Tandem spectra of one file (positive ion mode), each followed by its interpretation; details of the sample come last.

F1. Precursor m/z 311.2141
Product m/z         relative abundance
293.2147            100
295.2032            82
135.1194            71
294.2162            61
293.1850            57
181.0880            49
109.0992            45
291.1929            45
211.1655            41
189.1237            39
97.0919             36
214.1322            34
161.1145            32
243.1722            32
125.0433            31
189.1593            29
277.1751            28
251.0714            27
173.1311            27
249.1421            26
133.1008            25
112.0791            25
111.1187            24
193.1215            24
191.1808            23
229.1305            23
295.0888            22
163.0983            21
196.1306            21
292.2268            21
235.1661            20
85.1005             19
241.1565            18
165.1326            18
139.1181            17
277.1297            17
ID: By mass alone: 111.1187 C8H15+, 85.1005 C6H13+. No formula scored well. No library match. It comes off at 4.5 min.

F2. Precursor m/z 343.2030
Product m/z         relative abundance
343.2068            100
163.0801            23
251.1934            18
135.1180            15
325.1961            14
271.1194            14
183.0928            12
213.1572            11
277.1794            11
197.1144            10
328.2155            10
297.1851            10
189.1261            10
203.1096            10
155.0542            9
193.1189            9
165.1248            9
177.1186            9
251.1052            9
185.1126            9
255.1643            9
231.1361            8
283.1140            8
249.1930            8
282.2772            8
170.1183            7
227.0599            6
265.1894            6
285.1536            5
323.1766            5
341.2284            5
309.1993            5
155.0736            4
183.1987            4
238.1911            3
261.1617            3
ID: Precursor loses H2O to 325.1961. By mass alone: 135.1180 C10H15+. No formula scored well. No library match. It comes off at 4.5 min.

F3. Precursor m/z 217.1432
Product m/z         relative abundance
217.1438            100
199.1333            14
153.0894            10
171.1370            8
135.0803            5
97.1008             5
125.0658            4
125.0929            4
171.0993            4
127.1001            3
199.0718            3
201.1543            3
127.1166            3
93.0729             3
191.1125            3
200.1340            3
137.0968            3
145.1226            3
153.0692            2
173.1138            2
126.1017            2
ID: Tentative composition C11H21O4+. It comes off at 4.4 min.

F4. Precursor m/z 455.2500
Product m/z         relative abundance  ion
239.1256            100                 C12H16N4Na+
453.2856            21
171.1031            14
273.0921            12
283.0827            12                  C17H12N2NaO+
221.1146            12
181.1211            12                  C7H13N6+
394.2243            10
267.1230            10
183.0897            10                  C10H12N2Na+
273.1730            10                  C15H21N4O+
266.1461            10
309.1497            10
440.2889            10
227.0868            9                   C18H11+
253.0922            9
295.1582            8                   C17H19N4O+
314.1217            8
207.0962            8                   C6H12N6NaO+
375.1687            8
331.1774            8                   C20H24N2NaO+
190.0736            8                   C8H8N5O+
439.2727            8
327.1452            8                   C20H20N2NaO+
437.2591            8
453.2234            8
161.0900            7
236.1348            7
419.2163            7
217.1366            7
295.1343            7
365.2029            7
251.1287            6
133.0839            6
133.1036            6
209.1108            6                   C6H14N6NaO+
ID: [M+Na]+ of C25H32N6O, probably Cc1c(Cc2ccccc2)nnc(N2CCN(c3cnc(C(C)(C)O)cn3)C(C)C2)c1C. This ion alone may not settle the call. It comes off at 5.1 min.

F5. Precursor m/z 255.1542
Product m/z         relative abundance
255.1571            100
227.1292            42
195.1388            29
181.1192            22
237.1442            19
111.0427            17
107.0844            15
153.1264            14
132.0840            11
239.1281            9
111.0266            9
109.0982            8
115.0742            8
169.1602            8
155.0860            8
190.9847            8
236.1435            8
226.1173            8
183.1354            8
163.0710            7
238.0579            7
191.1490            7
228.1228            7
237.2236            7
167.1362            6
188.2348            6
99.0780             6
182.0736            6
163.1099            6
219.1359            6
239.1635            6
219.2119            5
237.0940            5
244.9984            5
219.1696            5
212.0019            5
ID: Precursor loses H2O to 237.1442, 2 H2O to 219.1359, C6H10O4 to 109.0982. No formula scored well. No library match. It comes off at 4.6 min.

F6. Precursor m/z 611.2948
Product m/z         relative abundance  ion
423.1913            100                 C18H31O11+
609.3032            58
349.2031            49                  C20H29O5+
437.2241            46
227.1352            43
277.0754            43                  C7H17O11+
189.1077            39
355.1960            36                  C15H31O9+
279.1685            35
464.2275            34
197.0775            34                  C8H14NaO4+
296.1517            34
593.3497            33
421.2526            33
277.1611            32                  C20H21O+
319.1775            32                  C15H27O7+
321.1427            32
340.0992            32
187.1490            31                  C14H19+
254.1619            31
286.0685            31
371.2002            31
177.1376            30
365.1893            29
419.2388            29                  C22H36NaO6+
457.3229            29
531.3677            28
149.0317            27
343.2033            27
438.2091            27
543.3120            27
239.0510            26
335.2167            25                  C18H32NaO4+
422.2604            25
275.0697            25
410.2289            25
ID: Tentative composition C29H48NaO12+. It comes off at 5.2 min.

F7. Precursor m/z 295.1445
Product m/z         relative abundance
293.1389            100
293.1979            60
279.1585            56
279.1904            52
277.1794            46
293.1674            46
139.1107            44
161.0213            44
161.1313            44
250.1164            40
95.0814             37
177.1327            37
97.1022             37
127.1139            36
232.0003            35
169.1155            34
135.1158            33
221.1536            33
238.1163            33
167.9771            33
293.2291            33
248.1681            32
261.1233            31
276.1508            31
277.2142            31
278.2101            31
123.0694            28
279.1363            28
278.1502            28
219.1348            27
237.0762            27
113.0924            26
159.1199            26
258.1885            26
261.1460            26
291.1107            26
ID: By mass alone: 97.1022 C7H13+. No formula scored well. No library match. It comes off at 4.4 min.

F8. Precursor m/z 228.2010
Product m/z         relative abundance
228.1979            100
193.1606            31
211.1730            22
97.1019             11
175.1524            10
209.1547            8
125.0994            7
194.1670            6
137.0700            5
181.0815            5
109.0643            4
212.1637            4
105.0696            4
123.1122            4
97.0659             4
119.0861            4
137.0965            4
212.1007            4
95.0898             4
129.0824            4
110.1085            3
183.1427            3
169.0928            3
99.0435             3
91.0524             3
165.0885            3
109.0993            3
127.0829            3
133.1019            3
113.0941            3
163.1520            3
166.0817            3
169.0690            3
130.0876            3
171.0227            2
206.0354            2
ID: No formula scored well. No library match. It comes off at 4.6 min.

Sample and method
Source: Mus musculus
Acquired on: maXis
Preparation in this study: Mouse samples and SA113 culture extracts (EtOAc/CHCl3 or MeOH) analysed by LC-MS on a maXis qTOF instrument.
Group: G2
Study: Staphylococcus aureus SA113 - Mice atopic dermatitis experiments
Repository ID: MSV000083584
